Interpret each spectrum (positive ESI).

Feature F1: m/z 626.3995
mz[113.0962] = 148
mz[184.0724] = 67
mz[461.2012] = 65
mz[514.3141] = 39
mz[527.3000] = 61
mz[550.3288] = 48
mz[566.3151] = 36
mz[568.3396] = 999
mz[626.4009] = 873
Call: Candidate ion formulas, none certain: C30H61NO10P+ (64% of fragment height). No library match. Eluted at 1.3 min.

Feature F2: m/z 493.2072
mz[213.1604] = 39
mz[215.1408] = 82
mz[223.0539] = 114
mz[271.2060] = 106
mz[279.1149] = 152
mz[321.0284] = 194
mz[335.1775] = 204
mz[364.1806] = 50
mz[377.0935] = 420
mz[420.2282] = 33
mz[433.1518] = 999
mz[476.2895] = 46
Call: Candidate ion formulas, none certain: C26H29N4O6+ (71% of fragment height). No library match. Eluted at 2.1 min.

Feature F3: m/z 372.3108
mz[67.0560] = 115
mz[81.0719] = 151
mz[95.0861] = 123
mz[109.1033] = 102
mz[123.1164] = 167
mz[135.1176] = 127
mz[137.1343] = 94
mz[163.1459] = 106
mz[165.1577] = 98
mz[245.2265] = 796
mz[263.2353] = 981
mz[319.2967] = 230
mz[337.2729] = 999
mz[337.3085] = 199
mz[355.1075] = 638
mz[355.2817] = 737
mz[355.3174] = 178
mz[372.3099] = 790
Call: Ion formula probably C21H42NO4+. A better scan would help confirm this. Eluted at 2.2 min.

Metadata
Organism: Homo sapiens
Clinical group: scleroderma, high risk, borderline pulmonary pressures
Treatment: peak exercise
Method: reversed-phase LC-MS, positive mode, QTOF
Material: plasma
Dataset: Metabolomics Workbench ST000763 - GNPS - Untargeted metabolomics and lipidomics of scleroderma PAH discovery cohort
